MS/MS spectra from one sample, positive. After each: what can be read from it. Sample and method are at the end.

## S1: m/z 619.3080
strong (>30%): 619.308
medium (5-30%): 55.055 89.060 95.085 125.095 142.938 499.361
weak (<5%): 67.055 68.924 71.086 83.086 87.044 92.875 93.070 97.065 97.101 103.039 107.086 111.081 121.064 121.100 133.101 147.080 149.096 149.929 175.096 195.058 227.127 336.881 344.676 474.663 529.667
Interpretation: Fragments with one fitting formula: 149.096 C10H13O+, 133.101 C10H13+, 111.081 C7H11O+, 107.086 C8H11+, 103.039 C4H7O3+, 97.101 C7H13+, 97.065 C6H9O+, 95.085 C7H11+, 93.070 C7H9+, 89.060 C4H9O2+, 87.044 C4H7O2+, 83.086 C6H11+, 71.086 C5H11+, 67.055 C5H7+, 55.055 C4H7+. Commonly read as 89.060 (polyethylene glycol unit), though other structures fit. tR 6.7 min.

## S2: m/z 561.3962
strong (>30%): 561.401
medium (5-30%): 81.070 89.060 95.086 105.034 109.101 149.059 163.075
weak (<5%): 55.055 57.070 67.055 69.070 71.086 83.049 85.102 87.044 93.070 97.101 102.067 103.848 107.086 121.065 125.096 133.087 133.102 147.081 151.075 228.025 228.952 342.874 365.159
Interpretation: Candidate ion formulas, none certain: C34H57O4S+, score 0.46; C28H58NaO9+, score 0.23. Fragments with one fitting formula: 125.096 C8H13O+, 121.065 C8H9O+, 109.101 C8H13+, 107.086 C8H11+, 97.101 C7H13+, 95.086 C7H11+, 93.070 C7H9+, 89.060 C4H9O2+, 87.044 C4H7O2+, 85.102 C6H13+, 81.070 C6H9+, 71.086 C5H11+, 69.070 C5H9+, 57.070 C4H9+, 55.055 C4H7+. Commonly read as 89.060 (polyethylene glycol unit), though other structures fit. tR 6.7 min.

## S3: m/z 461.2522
strong (>30%): 55.055 [C4H7+] 67.055 [C5H7+] 79.054 [C6H7+] 81.070 [C6H9+] 93.070 [C7H9+] 97.101 [C7H13+] 107.086 [C8H11+] 109.065 [C7H9O+] 125.096 [C8H13O+] 183.065 [C9H11O4+] 207.065 [C11H11O4+] 249.112 [C14H17O4+] 250.119 [C14H18O4+•] 275.127 [C16H19O4+] 345.170 [C20H25O5+] 443.238 461.251 [precursor]
medium (5-30%): 69.070 [C5H9+] 71.049 [C4H7O+] 71.086 [C5H11+] 83.049 [C5H7O+] 83.086 [C6H11+] 95.049 [C6H7O+] 95.086 [C7H11+] 99.080 [C6H11O+] 105.070 [C8H9+] 109.101 [C8H13+] 119.085 [C9H11+] 121.101 123.080 [C8H11O+] 145.101 [C11H13+] 149.096 [C10H13O+] 151.112 [C10H15O+] 163.112 [C11H15O+] 189.112 [C9H17O4+] 233.081 [C13H13O4+]
Interpretation: Tentative composition C26H37O7+. tR 6.4 min.

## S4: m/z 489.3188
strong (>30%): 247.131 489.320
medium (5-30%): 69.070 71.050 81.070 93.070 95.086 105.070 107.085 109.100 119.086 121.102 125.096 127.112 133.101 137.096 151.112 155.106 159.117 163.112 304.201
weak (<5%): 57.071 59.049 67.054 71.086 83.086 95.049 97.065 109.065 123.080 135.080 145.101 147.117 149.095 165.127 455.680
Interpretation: Fragments with one fitting formula: 165.127 C11H17O+, 163.112 C11H15O+, 159.117 C12H15+, 155.106 C9H15O2+, 151.112 C10H15O+, 147.117 C11H15+, 145.101 C11H13+, 137.096 C9H13O+, 135.080 C9H11O+, 133.101 C10H13+, 127.112 C8H15O+, 125.096 C8H13O+, 123.080 C8H11O+, 109.065 C7H9O+, 107.085 C8H11+, 105.070 C8H9+, 97.065 C6H9O+, 95.086 C7H11+, 95.049 C6H7O+, 93.070 C7H9+, 83.086 C6H11+, 81.070 C6H9+, 71.086 C5H11+, 71.050 C4H7O+, 69.070 C5H9+, 67.054 C5H7+, 59.049 C3H7O+. tR 6.7 min.

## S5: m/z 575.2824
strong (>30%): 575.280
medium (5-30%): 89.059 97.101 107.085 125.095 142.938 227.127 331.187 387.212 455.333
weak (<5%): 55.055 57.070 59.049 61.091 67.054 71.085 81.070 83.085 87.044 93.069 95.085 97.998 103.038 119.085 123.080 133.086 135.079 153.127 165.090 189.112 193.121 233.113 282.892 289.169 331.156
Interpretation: Fragments with one fitting formula: 153.127 C10H17O+, 133.086 C6H13O3+, 119.085 C9H11+, 107.085 C8H11+, 103.038 C4H7O3+, 95.085 C7H11+, 93.069 C7H9+, 89.059 C4H9O2+, 87.044 C4H7O2+, 83.085 C6H11+, 81.070 C6H9+, 71.085 C5H11+, 67.054 C5H7+, 59.049 C3H7O+, 57.070 C4H9+, 55.055 C4H7+. Commonly read as 89.059 (polyethylene glycol unit), though other structures fit. tR 6.7 min.

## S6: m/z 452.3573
strong (>30%): 57.070 [C4H9+] 71.086 [C5H11+] 81.070 [C6H9+] 85.101 [C6H13+] 89.060 [C4H9O2+] 95.086 [C7H11+] 103.039 [C4H7O3+] 103.075 [C5H11O2+] 107.086 [C8H11+] 133.086 [C6H13O3+] 187.149 [C14H19+]
medium (5-30%): 55.055 [C4H7+] 59.050 [C3H7O+] 67.055 [C5H7+] 69.070 [C5H9+] 79.054 [C6H7+] 83.086 [C6H11+] 87.044 [C4H7O2+] 93.070 [C7H9+] 97.101 [C7H13+] 105.070 [C8H9+] 109.101 [C8H13+] 119.086 [C9H11+] 121.086 121.101 123.117 [C9H15+] 125.096 [C8H13O+] 135.117 [C10H15+] 145.101 [C11H13+] 147.065 [C6H11O4+] 147.117 [C11H15+] 159.117 [C12H15+] 191.179 [C14H23+] 201.163 207.123 [C9H19O5+] 253.128 [C10H21O7+]
Interpretation: Ion C23H50NO7+, likely [M+NH4]+ of C23H46O7; structure open. tR 7.3 min.
Structure candidates for C23H46O7 [M+NH4]+, most likely first: CCCCCCCCCCCCCOCCOCCOCCOCCOCC(=O)O 30% | CCCCCCCCCCCCCOC(=O)COCCOCCOCCOCCO 18% | none of these 52%

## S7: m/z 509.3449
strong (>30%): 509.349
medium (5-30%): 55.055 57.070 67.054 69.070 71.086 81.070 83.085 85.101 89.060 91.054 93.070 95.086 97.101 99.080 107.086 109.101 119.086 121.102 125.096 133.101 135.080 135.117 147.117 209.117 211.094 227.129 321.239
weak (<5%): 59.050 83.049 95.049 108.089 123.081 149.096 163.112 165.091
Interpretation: Fragments with one fitting formula: 165.091 C10H13O2+, 163.112 C11H15O+, 149.096 C10H13O+, 147.117 C11H15+, 135.117 C10H15+, 133.101 C10H13+, 125.096 C8H13O+, 123.081 C8H11O+, 119.086 C9H11+, 109.101 C8H13+, 107.086 C8H11+, 99.080 C6H11O+, 97.101 C7H13+, 95.086 C7H11+, 95.049 C6H7O+, 93.070 C7H9+, 91.054 C7H7+, 89.060 C4H9O2+, 85.101 C6H13+, 83.085 C6H11+, 83.049 C5H7O+, 81.070 C6H9+, 71.086 C5H11+, 69.070 C5H9+, 67.054 C5H7+, 59.050 C3H7O+, 57.070 C4H9+, 55.055 C4H7+. Commonly read as 91.054 (benzyl or tropylium), 89.060 (polyethylene glycol unit), though other structures fit. tR 6.8 min.

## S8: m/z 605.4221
strong (>30%): 605.427 [precursor]
medium (5-30%): 59.050 [C3H7O+] 81.070 [C6H9+] 89.060 [C4H9O2+] 101.060 [C5H9O2+] 107.086 [C8H11+] 121.101 125.096 [C8H13O+]
weak (<5%): 69.093 71.086 [C5H11+] 83.085 [C6H11+] 87.044 [C4H7O2+] 97.064 [C6H9O+] 99.080 [C6H11O+] 119.085 [C9H11+] 163.111 [C11H15O+] 216.270 603.596
Interpretation: Likely Polidocanol, CCCCCCCCCCCCOCCOCCOCCOCCOCCOCCOCCOCCOCCO or a close isomer (C30H62O10, [M+Na]+). This ion alone may not settle the call. tR 6.7 min.

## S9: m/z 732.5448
strong (>30%): 89.060 [C4H9O2+] 133.086 [C6H13O3+]
medium (5-30%): 57.070 [C4H9+] 71.086 [C5H11+] 73.065 [C4H9O+] 85.101 [C6H13+] 87.044 [C4H7O2+] 97.101 [C7H13+] 117.091 [C6H13O2+] 177.112 [C8H17O4+]
weak (<5%): 95.086 99.117 111.116 125.096 131.071 189.112 227.128 301.272
Interpretation: Tentatively CCCCCCCCCCCCOCCOCCOCCOCCOCCOCCOCCOCCOCCOCCOCCOCCO or a related isomer (C36H74O13, [M+NH4]+). tR 6.7 min.
Structure candidates for C36H74O13 [M+NH4]+, most likely first: CCCCCCCCCCCCOCCOCCOCCOCCOCCOCCOCCOCCOCCOCCOCCOCCO 51% | none of these 49%

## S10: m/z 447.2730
strong (>30%): 151.039 [C8H7O3+] 447.271 [precursor]
medium (5-30%): 81.070 [C6H9+] 93.070 [C7H9+] 95.086 [C7H11+] 125.096 [C8H13O+] 133.101 [C10H13+] 159.117 [C12H15+]
weak (<5%): 55.055 67.055 69.070 71.049 71.086 83.086 91.054 97.101 99.080 107.085 [C8H11+] 109.065 109.101 [C8H13+] 111.081 119.085 121.101 123.080 123.117 131.085 135.080 136.075 137.060 143.084 145.101 147.117 149.096 [C10H13O+] 163.076 163.112 175.112
Interpretation: Tentative composition C26H39O6+. tR 6.4 min.

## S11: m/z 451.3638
strong (>30%): 57.070 [C4H9+] 71.086 [C5H11+] 89.060 133.086
medium (5-30%): 67.054 [C5H7+] 69.070 [C5H9+] 81.070 [C6H9+] 85.101 [C6H13+] 93.070 [C7H9+] 95.085 [C7H11+] 97.101 [C7H13+] 107.085 [C8H11+] 109.101 [C8H13+] 125.060 [C7H9O2+] 177.112
weak (<5%): 55.055 73.065 79.054 [C6H7+] 83.086 [C6H11+] 87.044 95.049 97.065 99.080 [C6H11O+] 109.065 111.080 119.085 [C9H11+] 121.064 121.101 125.096 127.112 147.117 159.117 163.112 241.217 283.176 335.220
Interpretation: Tentatively Hexaethylene glycol monododecyl ether, CCCCCCCCCCCCOCCOCCOCCOCCOCCOCCO or a related isomer (C24H50O7, [M+H]+). Class: Organooxygen compounds. tR 6.7 min.
Structure candidates for C24H50O7 [M+H]+, most likely first: Hexaethylene glycol monododecyl ether, CCCCCCCCCCCCOCCOCCOCCOCCOCCOCCO 52% | none of these 48%

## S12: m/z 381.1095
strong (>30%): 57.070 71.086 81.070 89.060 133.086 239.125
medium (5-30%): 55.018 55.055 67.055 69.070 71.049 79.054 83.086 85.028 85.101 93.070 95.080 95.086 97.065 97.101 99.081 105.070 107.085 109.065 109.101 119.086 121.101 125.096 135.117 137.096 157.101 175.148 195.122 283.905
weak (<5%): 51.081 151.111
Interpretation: Fragments with one fitting formula: 157.101 C12H13+, 137.096 C9H13O+, 135.117 C10H15+, 133.086 C6H13O3+, 125.096 C8H13O+, 119.086 C9H11+, 109.101 C8H13+, 109.065 C7H9O+, 107.085 C8H11+, 105.070 C8H9+, 99.081 C6H11O+, 97.101 C7H13+, 97.065 C6H9O+, 95.086 C7H11+, 93.070 C7H9+, 89.060 C4H9O2+, 85.101 C6H13+, 85.028 C4H5O2+, 83.086 C6H11+, 81.070 C6H9+, 79.054 C6H7+, 71.086 C5H11+, 71.049 C4H7O+, 69.070 C5H9+, 67.055 C5H7+, 57.070 C4H9+, 55.018 C3H3O+. Commonly read as 133.086 (polyethylene glycol unit), 89.060 (polyethylene glycol unit), though other structures fit. tR 6.6 min.

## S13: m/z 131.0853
strong (>30%): 91.054 [C7H7+ loss of C3H4] 131.085 [precursor]
medium (5-30%): 87.004 90.903 116.062 [C9H8+•] 129.070
weak (<5%): 57.070 62.929 71.929 72.937 74.097 88.004 89.940 90.948 96.009 97.010 103.054 [C8H7+ loss of C2H4] 107.950 113.964 115.054 [C9H7+ loss of CH4] 125.961
Interpretation: Tentative composition C10H11+. tR 6.3 min.

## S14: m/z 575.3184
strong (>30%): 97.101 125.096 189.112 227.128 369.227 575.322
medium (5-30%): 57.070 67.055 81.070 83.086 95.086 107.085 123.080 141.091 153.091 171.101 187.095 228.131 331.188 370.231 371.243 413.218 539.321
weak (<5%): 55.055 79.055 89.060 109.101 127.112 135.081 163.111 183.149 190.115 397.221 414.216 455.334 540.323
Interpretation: Candidate ion formulas, none certain: C30H48NaO9+, score 0.33. Fragments with one fitting formula: 171.101 C9H15O3+, 163.111 C11H15O+, 141.091 C8H13O2+, 135.081 C9H11O+, 127.112 C8H15O+, 125.096 C8H13O+, 123.080 C8H11O+, 109.101 C8H13+, 107.085 C8H11+, 97.101 C7H13+, 95.086 C7H11+, 89.060 C4H9O2+, 83.086 C6H11+, 81.070 C6H9+, 79.055 C6H7+, 67.055 C5H7+, 57.070 C4H9+, 55.055 C4H7+. tR 6.8 min.

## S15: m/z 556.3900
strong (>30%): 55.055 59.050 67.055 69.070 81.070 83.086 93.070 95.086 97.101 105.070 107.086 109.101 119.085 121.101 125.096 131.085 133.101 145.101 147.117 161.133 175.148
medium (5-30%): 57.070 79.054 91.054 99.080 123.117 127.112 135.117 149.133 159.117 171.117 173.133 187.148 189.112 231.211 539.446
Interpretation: Candidate ion formulas, none certain: C34H55NO3P+, score 0.09. Fragments with one fitting formula: 173.133 C13H17+, 171.117 C13H15+, 161.133 C12H17+, 159.117 C12H15+, 149.133 C11H17+, 147.117 C11H15+, 145.101 C11H13+, 135.117 C10H15+, 133.101 C10H13+, 131.085 C10H11+, 127.112 C8H15O+, 125.096 C8H13O+, 123.117 C9H15+, 119.085 C9H11+, 109.101 C8H13+, 107.086 C8H11+, 105.070 C8H9+, 99.080 C6H11O+, 97.101 C7H13+, 95.086 C7H11+, 93.070 C7H9+, 91.054 C7H7+, 83.086 C6H11+, 81.070 C6H9+, 79.054 C6H7+, 69.070 C5H9+, 67.055 C5H7+, 59.050 C3H7O+, 57.070 C4H9+, 55.055 C4H7+. tR 6.3 min.

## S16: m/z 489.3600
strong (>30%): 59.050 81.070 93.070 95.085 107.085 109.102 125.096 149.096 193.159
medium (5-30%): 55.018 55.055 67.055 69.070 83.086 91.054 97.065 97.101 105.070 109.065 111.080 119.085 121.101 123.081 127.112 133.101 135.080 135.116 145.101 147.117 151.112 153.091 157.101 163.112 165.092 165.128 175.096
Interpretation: Candidate ion formulas, none certain: C27H53O5S+, score 0.48. Fragments with one fitting formula: 163.112 C11H15O+, 157.101 C12H13+, 151.112 C10H15O+, 149.096 C10H13O+, 147.117 C11H15+, 145.101 C11H13+, 135.116 C10H15+, 135.080 C9H11O+, 133.101 C10H13+, 127.112 C8H15O+, 125.096 C8H13O+, 123.081 C8H11O+, 119.085 C9H11+, 111.080 C7H11O+, 109.102 C8H13+, 109.065 C7H9O+, 107.085 C8H11+, 105.070 C8H9+, 97.101 C7H13+, 97.065 C6H9O+, 95.085 C7H11+, 93.070 C7H9+, 91.054 C7H7+, 83.086 C6H11+, 81.070 C6H9+, 69.070 C5H9+, 67.055 C5H7+, 59.050 C3H7O+, 55.055 C4H7+, 55.018 C3H3O+. Commonly read as 91.054 (benzyl or tropylium), though other structures fit. tR 6.3 min.

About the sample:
Organism: Homo sapiens
Mass spectrometer: Q Exactive
Run details: time: visit 2; extract: ethanol-water (9:1); method: C18 reverse phase, positive mode, Q Exactive; treatment: baseline (normal sleep); material: stool
Title: ONR Primary - Stool
Tags: metabolomics, GNPS, Humans, Sleep
Repository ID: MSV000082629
